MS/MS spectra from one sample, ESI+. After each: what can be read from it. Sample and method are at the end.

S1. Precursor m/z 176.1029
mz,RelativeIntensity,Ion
60.0553,0.164,
61.0393,0.096,
70.0647,0.278,C4H8N+
71.0494,0.247,C4H7O+
71.0606,0.096,C3H7N2+
74.0239,0.087,C2H4NO2+
74.0602,0.069,C3H8NO+
84.0808,0.305,C5H10N+ (loss of CH4N2O3)
86.0601,0.068,C4H8NO+ (loss of C2H6N2O2)
87.0441,0.154,C4H7O2+ (loss of C2H7N3O)
88.0393,0.539,C3H6NO2+ (loss of C3H8N2O)
88.0473,0.125,
88.0757,0.064,C4H10NO+ (loss of C2H4N2O2)
95.0855,0.057,
98.0600,0.392,C5H8NO+ (loss of CH6N2O2)
112.0507,0.063,C4H6N3O+ (loss of C2H8O2)
112.0757,0.110,
112.1121,0.074,
114.0549,0.141,C5H8NO2+ (loss of CH6N2O)
115.0389,0.078,C5H7O3+ (loss of CH7N3)
116.0343,0.122,C4H6NO3+ (loss of C2H8N2)
116.0705,0.621,C5H10NO2+ (loss of CH4N2O)
117.0546,0.211,C5H9O3+ (loss of CH5N3)
130.0503,0.088,C5H8NO3+ (loss of CH6N2)
130.0863,0.276,
130.0974,0.567,C5H12N3O+ (loss of CH2O2)
130.1226,1.000,
131.0451,0.083,C4H7N2O3+ (loss of C2H7N)
134.0447,0.248,
134.0810,0.129,C5H12NO3+ (loss of CH2N2)
140.0705,0.130,
158.0451,0.070,
158.0582,0.076,
158.0811,0.235,
158.1174,0.057,
176.1034,0.748,precursor
Call: Likely formula C6H13N3O3 ([M+H]+, ion C6H14N3O3+). Estimated probability 0.97. RT = 21 s.
Structure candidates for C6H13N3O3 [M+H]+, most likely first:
  5-Guanidino-2-hydroxypentanoic acid, N=C(N)NCCCC(O)C(=O)O 35%
  other 65%

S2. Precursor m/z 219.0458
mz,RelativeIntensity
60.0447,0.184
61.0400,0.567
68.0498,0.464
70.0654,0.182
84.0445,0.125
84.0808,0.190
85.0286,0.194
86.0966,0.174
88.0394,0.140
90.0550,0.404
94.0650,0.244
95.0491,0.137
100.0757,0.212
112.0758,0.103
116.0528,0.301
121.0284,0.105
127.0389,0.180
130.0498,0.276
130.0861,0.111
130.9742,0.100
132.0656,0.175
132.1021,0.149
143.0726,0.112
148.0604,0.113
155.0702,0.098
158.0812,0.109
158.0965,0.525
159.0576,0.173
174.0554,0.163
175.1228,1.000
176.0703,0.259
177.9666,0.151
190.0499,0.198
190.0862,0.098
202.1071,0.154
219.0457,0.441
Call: By mass alone: 95.0491 C6H7O+. RT = 37 s

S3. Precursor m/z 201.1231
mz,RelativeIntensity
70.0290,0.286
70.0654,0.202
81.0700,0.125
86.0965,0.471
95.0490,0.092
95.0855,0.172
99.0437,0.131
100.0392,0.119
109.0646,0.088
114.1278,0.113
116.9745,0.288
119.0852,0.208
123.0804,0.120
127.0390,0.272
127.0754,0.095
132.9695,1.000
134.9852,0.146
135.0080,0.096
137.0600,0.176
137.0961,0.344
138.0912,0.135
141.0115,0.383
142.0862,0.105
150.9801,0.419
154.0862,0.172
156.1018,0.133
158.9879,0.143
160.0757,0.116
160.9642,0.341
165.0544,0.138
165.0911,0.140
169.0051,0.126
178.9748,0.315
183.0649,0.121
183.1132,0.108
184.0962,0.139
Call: Tentative composition C9H17N2O3+. RT = 45 s

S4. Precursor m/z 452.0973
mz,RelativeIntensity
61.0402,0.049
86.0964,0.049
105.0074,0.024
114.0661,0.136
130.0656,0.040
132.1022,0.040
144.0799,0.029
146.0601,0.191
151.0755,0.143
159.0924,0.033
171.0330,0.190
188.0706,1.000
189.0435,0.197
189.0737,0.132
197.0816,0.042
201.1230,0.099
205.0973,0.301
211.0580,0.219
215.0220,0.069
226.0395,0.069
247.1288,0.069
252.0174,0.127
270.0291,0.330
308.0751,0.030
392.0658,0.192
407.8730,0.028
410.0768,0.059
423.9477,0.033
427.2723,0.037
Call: By mass alone: 114.0661 C4H8N3O+. Tentative formulas, best first: C15H24N3O9P2+ (100% of fragment height). RT = 52 s

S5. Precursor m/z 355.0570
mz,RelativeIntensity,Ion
61.0400,0.083,
85.0283,0.080,C4H5O2+
94.0651,0.267,C6H8N+
100.0752,0.067,C5H10NO+
114.0660,0.395,
120.0806,0.065,C8H10N+
121.0281,0.197,C7H5O2+
125.0956,0.075,C8H13O+
130.0648,0.075,C9H8N+
132.0808,0.064,C9H10N+
136.0757,0.091,C8H10NO+
143.0703,0.248,C7H11O3+
146.0599,0.157,C9H8NO+
149.9717,0.062,
161.0809,0.357,C7H13O4+
162.0550,0.088,C9H8NO2+
167.9832,0.197,
171.0330,0.170,C4H11O5S+
173.9728,0.166,C4H2N2O4S+•
178.0500,0.160,C9H8NO3+
179.0342,0.066,C9H7O4+
191.9828,0.198,C4H4N2O5S+•
192.0655,0.557,C10H10NO3+
209.0928,0.285,C10H13N2O3+
210.0045,0.162,C3H9NNaO6S+
215.0221,0.059,C5H11O7S+
223.0147,1.000,C7H8N2NaO3S+
226.0191,0.060,
226.0381,0.368,C6H12NO6S+
244.0480,0.082,C6H14NO7S+
252.0179,0.166,C7H10NO7S+
270.0283,0.895,C8H11N2NaO5S+•
271.0312,0.076,
294.0390,0.262,
294.9919,0.088,
312.0498,0.256,C11H15NNaO6S+ (loss of HNCO)
Call: Tentative composition C12H16N2NaO7S+. Another ion of the same compound would help confirm this. Estimated probability 0.66. RT = 54 s

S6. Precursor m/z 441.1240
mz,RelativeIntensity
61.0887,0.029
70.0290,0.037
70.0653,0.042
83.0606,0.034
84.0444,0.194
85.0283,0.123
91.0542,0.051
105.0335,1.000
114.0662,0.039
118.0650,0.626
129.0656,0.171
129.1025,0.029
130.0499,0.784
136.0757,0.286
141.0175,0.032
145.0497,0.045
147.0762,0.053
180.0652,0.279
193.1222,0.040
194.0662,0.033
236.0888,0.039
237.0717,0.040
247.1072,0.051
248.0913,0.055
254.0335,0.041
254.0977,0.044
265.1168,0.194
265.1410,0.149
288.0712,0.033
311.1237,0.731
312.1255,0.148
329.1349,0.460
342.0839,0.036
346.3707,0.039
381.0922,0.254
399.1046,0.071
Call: By mass alone: 147.0762 C5H11N2O3+, 136.0757 C8H10NO+, 130.0499 C5H8NO3+, 129.0656 C5H9N2O2+, 118.0650 C8H8N+, 91.0542 C7H7+, 85.0283 C4H5O2+, 84.0444 C4H6NO+. Commonly read as 136.0757 (tyrosine immonium), 84.0444 (glutamate or glutamine fragment), though other structures fit. Tentative formulas, best first: C17H21N4O10+ (96% of fragment height). RT = 85 s

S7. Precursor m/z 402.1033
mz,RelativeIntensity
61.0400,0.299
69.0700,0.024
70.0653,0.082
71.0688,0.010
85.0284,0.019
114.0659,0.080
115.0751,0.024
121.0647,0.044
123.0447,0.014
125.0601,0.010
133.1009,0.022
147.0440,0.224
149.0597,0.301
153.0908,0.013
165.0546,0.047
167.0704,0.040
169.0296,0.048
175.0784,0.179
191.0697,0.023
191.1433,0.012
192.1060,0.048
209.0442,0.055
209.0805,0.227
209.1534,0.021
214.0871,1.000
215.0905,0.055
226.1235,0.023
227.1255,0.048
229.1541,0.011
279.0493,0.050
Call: By mass alone: 114.0659 C4H8N3O+, 70.0653 C4H8N+. RT = 112 s

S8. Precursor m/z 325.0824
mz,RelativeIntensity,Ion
60.0812,0.062,C3H10N+
61.0401,0.060,
69.0703,0.210,C5H9+
70.0654,0.290,C4H8N+
84.0809,0.065,C5H10N+
85.0285,0.344,C4H5O2+
100.0755,0.089,C5H10NO+
107.0487,0.051,C7H7O+
114.0661,0.043,
115.0753,0.141,C6H11O2+
116.0699,0.060,C5H10NO2+
121.0284,0.143,C7H5O2+
130.0506,0.154,C5H8NO3+
137.0606,0.078,C8H9O2+
147.0428,0.049,
148.0760,0.076,C9H10NO+
151.0753,0.078,C9H11O2+
152.0314,0.056,C5H7NNaO3+
162.0002,0.046,
164.0158,0.060,C8H6NOS+
164.0709,0.078,C9H10NO2+
169.1347,0.132,
175.0786,0.390,C8H15O2S+
179.0700,0.082,C10H11O3+
183.1492,0.088,
196.0965,0.073,C10H14NO3+
196.9895,0.082,C8H5O4S+
211.1445,0.053,
212.9844,0.056,C8H5O5S+
215.0011,0.063,C8H7O5S+
220.0053,0.076,C10H6NO3S+
222.0218,0.269,C10H8NO3S+
283.9667,0.049,
288.1264,0.047,
308.8263,0.047,
325.0836,1.000,precursor
Call: Likely formula C12H18N2O5S ([M+Na]+, ion C12H18N2NaO5S+). Class: Carboxylic acids and derivatives. Another ion of the same compound would help confirm this. Estimated probability 0.82. RT = 123 s

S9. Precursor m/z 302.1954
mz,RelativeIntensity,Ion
57.0339,0.017,
60.0812,0.122,C3H10N+
70.0290,0.031,
81.0700,0.371,C6H9+
82.0733,0.013,
84.0444,0.051,C4H6NO+
85.0285,0.196,C4H5O2+
85.0648,0.029,
86.0965,0.089,C5H12N+
95.0856,0.016,
99.0804,0.774,C6H11O+
100.0837,0.023,
113.0960,0.079,C7H13O+
123.0804,0.016,
130.0651,1.000,C9H8N+
131.0685,0.069,
132.1017,0.084,C6H14NO2+
141.0909,0.145,C8H13O2+
144.1020,0.035,
145.0496,0.039,
158.0600,0.038,
159.0900,0.021,
159.1026,0.042,
162.0221,0.013,
170.0599,0.076,
185.0708,0.070,
188.0705,0.147,
191.1066,0.019,
197.1284,0.091,
211.0863,0.026,
239.0813,0.042,
243.1245,0.056,
256.1078,0.134,
257.1123,0.016,
284.1024,0.105,
302.1954,0.750,precursor
Call: Likely formula C15H27NO5 ([M+H]+, ion C15H28NO5+). Estimated probability 0.76. RT = 133 s

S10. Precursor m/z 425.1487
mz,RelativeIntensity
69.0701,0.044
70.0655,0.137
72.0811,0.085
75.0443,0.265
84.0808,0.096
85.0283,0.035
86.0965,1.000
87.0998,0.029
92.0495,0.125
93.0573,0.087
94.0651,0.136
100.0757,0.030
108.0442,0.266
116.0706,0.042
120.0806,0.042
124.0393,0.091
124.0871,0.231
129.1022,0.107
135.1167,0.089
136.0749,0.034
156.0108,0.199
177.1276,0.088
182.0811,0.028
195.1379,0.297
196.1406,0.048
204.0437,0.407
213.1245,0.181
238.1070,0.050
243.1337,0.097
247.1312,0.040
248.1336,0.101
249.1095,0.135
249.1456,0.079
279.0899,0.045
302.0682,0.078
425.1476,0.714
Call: By mass alone: 135.1167 C10H15+, 129.1022 C6H13N2O+, 124.0393 C6H6NO2+, 94.0651 C6H8N+, 92.0495 C6H6N+, 86.0965 C5H12N+, 84.0808 C5H10N+, 75.0443 C3H7O2+, 72.0811 C4H10N+, 70.0655 C4H8N+. Commonly read as 86.0965 (leucine or isoleucine immonium), though other structures fit. Tentative formulas, best first: C18H25N4O6S+ (95% of fragment height). RT = 136 s

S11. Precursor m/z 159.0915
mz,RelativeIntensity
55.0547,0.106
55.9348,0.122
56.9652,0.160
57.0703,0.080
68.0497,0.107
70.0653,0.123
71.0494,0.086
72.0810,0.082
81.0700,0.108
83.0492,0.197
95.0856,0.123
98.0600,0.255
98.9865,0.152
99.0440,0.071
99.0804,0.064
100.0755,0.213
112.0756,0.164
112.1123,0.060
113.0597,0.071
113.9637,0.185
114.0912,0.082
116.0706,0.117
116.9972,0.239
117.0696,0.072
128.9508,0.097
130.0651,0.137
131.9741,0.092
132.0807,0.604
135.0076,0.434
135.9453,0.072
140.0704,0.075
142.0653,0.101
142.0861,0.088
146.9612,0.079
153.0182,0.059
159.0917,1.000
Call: Likely formula C10H10N2 ([M+H]+, ion C10H11N2+). RT = 139 s

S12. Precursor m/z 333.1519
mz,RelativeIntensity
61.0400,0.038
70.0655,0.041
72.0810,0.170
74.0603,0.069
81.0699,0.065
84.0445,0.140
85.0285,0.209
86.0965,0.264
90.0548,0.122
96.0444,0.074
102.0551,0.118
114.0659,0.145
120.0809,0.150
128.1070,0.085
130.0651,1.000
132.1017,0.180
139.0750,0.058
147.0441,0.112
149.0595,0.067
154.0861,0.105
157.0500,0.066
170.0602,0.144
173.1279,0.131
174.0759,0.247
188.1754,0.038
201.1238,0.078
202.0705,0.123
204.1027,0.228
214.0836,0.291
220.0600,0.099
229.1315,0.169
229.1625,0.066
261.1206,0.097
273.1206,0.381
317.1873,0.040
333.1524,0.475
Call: By mass alone: 130.0651 C9H8N+, 128.1070 C7H14NO+, 120.0809 C8H10N+, 114.0659 C4H8N3O+, 102.0551 C4H8NO2+, 96.0444 C5H6NO+, 90.0548 C3H8NO2+, 86.0965 C5H12N+, 85.0285 C4H5O2+, 84.0445 C4H6NO+, 81.0699 C6H9+, 74.0603 C3H8NO+, 72.0810 C4H10N+. Commonly read as 130.0651 (indole methylene), 120.0809 (phenylalanine immonium), 86.0965 (leucine or isoleucine immonium), though other structures fit. RT = 140 s

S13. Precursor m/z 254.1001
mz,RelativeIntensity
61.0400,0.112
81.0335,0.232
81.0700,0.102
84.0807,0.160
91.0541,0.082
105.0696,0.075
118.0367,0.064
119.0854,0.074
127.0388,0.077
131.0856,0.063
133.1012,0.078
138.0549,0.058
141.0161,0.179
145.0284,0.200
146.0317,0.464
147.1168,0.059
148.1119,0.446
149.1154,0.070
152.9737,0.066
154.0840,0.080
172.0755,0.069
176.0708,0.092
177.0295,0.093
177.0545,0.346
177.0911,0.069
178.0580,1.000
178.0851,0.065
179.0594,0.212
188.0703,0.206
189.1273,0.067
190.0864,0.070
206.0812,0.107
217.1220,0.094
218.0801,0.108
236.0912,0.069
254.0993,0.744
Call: Composition C10H17NNaO5+; not identified further. Another ion of the same compound would help confirm this. Some main peaks are unassigned, so the spectrum may be mixed. RT = 142 s

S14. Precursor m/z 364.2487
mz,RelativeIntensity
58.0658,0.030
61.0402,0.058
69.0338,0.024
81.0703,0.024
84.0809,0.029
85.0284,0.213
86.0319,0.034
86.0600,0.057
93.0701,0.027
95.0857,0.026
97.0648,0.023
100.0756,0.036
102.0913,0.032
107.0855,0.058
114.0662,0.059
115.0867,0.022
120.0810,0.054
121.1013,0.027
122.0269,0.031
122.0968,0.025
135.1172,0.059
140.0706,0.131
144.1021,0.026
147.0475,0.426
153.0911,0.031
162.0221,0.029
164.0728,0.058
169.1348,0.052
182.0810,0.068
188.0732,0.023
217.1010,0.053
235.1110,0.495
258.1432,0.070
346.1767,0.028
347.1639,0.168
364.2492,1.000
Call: By mass alone: 144.1021 C7H14NO2+, 140.0706 C7H10NO2+, 135.1172 C10H15+, 121.1013 C9H13+, 120.0810 C8H10N+, 114.0662 C4H8N3O+, 107.0855 C8H11+, 102.0913 C5H12NO+, 100.0756 C5H10NO+, 95.0857 C7H11+, 93.0701 C7H9+, 86.0600 C4H8NO+, 85.0284 C4H5O2+, 84.0809 C5H10N+, 58.0658 C3H8N+. RT = 153 s

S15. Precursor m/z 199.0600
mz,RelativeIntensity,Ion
55.0547,0.117,C4H7+
61.0401,0.086,
67.0546,0.068,C5H7+
69.0702,0.066,C5H9+
74.0966,0.074,
79.0544,0.171,C6H7+
81.0699,0.080,C6H9+
83.0856,0.173,C6H11+
85.0286,0.175,C4H5O2+
91.0542,0.205,C7H7+
93.0699,0.628,C7H9+
98.9868,0.064,
107.0491,0.100,C7H7O+ (loss of C2H4O4)
107.0855,0.314,
111.0438,0.066,C6H7O2+ (loss of C3H4O3)
111.0804,0.070,C7H11O+ (loss of C2O4)
116.9971,0.071,
117.0699,0.199,
121.0654,0.077,C8H9O+ (loss of CH2O4)
121.0758,0.069,
121.1011,0.080,
123.0441,0.073,C7H7O2+ (loss of C2H4O3)
125.0961,0.222,
135.0074,0.135,
135.0441,0.139,C8H7O2+ (loss of CH2O2 + H2O)
135.0805,0.866,
139.0389,0.499,C7H7O3+ (loss of C2H4O2)
145.0650,0.069,
152.1070,0.134,
153.0912,0.389,
163.0752,0.361,
163.0870,0.071,
181.0497,0.222,C9H9O4+ (loss of H2O)
181.0845,0.181,
182.1172,0.079,
199.0601,1.000,precursor
Call: Composition C9H11O5+; not identified further. Estimated probability 1.00. RT = 159 s

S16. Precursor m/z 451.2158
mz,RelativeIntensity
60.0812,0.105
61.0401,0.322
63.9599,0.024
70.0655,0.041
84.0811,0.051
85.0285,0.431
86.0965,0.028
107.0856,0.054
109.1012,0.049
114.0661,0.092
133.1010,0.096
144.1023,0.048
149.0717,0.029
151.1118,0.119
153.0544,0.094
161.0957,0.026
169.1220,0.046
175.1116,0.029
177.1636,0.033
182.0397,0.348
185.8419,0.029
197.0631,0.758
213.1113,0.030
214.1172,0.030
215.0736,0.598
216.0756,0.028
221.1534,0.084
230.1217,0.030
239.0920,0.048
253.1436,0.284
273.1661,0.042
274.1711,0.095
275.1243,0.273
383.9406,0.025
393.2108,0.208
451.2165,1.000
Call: By mass alone: 151.1118 C10H15O+, 144.1023 C7H14NO2+, 133.1010 C10H13+, 114.0661 C4H8N3O+, 109.1012 C8H13+, 107.0856 C8H11+, 85.0285 C4H5O2+, 84.0811 C5H10N+, 70.0655 C4H8N+, 60.0812 C3H10N+. Commonly read as 85.0285 (the acylcarnitine marker), though other structures fit. RT = 160 s

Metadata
Species: Homo sapiens
Acquired on: Q Exactive
Method: C18 RP-UHPLC, positive mode, Q Exactive
Material: urine
Dataset: IIN - Seed Urine Data
Accession: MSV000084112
